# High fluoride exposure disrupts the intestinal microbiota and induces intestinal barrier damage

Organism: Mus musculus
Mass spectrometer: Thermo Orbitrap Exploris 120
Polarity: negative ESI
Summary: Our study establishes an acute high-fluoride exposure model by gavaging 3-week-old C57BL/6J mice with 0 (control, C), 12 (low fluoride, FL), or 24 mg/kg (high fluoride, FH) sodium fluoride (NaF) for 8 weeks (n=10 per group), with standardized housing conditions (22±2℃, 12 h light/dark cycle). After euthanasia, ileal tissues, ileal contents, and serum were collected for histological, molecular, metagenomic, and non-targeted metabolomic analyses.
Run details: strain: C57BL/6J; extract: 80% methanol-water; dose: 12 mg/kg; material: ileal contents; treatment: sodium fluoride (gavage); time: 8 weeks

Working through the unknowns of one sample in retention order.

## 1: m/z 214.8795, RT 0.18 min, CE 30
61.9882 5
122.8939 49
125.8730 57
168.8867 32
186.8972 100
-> Likely inorganic or metal-containing ion. (p = 0.80)

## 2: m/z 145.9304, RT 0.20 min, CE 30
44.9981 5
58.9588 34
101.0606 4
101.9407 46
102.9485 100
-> Likely inorganic or metal-containing ion. (p = 0.80)

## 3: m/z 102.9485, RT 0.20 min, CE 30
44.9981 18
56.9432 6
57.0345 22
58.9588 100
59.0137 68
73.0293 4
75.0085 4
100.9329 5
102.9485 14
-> Neutral losses: CO2 to 58.9588.

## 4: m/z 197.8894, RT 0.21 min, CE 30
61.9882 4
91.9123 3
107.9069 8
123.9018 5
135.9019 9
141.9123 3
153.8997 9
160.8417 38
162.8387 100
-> Likely inorganic or metal-containing ion. (p = 0.80) The spectrum may be mixed.

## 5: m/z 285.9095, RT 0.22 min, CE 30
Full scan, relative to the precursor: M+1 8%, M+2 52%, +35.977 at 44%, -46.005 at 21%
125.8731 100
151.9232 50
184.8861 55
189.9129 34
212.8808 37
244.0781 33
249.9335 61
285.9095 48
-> Likely inorganic or metal-containing ion. (p = 0.80)

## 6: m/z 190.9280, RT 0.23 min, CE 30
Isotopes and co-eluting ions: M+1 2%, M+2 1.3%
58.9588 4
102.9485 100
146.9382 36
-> Likely inorganic or metal-containing ion. (p = 0.80)

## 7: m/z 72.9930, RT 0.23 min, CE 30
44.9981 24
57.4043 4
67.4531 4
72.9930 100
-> The ion is C2HO3-. A better scan would help confirm this. (p = 0.98).
Ranked candidates for C2H2O3 [M-H]-: glyoxylate, O=CC(=O)O, p=0.37 | other, p=0.63

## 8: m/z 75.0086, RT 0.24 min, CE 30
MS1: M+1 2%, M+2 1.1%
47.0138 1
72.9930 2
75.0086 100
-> The ion is C2H3O3-. May be an in-source fragment.

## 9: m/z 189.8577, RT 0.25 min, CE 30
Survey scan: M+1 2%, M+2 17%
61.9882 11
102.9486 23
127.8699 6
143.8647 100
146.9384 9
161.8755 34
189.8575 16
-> Likely inorganic or metal-containing ion. (p = 0.80)

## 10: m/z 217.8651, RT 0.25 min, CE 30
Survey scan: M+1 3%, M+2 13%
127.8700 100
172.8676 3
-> Likely inorganic or metal-containing ion. (p = 0.80)

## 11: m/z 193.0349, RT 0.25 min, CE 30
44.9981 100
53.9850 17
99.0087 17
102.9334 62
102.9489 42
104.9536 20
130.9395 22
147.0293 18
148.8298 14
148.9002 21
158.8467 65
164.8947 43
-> Tentative composition C6H9O7-. Much of the strong signal is not assigned to this ion. The spectrum may be mixed.

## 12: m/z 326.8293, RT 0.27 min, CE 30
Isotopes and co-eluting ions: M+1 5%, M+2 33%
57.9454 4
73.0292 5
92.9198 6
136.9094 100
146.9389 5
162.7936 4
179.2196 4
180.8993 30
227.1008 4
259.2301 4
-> Likely inorganic or metal-containing ion. (p = 0.80)

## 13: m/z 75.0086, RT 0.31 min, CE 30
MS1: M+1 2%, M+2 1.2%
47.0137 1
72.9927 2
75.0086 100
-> The ion is C2H3O3-. May be an in-source fragment.

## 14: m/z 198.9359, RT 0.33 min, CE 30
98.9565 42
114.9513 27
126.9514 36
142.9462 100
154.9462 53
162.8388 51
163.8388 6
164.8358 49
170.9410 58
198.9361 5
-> Likely inorganic or metal-containing ion. (p = 0.80)

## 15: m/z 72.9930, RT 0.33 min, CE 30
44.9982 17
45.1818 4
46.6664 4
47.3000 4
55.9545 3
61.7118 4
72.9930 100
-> The ion is C2HO3-.

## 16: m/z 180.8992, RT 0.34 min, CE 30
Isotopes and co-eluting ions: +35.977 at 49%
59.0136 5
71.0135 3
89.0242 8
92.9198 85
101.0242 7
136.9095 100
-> Likely inorganic or metal-containing ion. (p = 0.80)

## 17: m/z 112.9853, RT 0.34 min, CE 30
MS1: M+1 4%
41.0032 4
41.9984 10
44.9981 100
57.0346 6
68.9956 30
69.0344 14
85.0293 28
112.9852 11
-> C2F3O2-; most likely C2HF3O2 as [M-H]-. No structure assigned. Much of the strong signal is not assigned to this ion.

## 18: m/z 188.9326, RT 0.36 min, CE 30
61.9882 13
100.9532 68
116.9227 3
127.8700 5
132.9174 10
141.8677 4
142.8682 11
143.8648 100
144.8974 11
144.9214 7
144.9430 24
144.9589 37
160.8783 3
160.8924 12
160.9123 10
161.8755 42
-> Likely inorganic or metal-containing ion. (p = 0.80) The spectrum may be mixed.

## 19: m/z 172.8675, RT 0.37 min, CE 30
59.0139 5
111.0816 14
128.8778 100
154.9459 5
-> Likely inorganic or metal-containing ion. (p = 0.80)

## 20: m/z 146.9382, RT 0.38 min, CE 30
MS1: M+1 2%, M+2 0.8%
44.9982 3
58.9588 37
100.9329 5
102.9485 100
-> Reads as iron adduct ion (FeC2H3O4-). (p = 0.97)

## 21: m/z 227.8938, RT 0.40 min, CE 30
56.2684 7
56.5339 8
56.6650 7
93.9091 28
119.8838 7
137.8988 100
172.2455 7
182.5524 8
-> Likely inorganic or metal-containing ion. A better scan would help confirm this. (p = 0.78)

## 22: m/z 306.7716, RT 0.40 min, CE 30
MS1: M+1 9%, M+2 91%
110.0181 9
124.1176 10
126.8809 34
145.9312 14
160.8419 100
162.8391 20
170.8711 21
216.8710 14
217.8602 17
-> Likely inorganic or metal-containing ion. (p = 0.80)
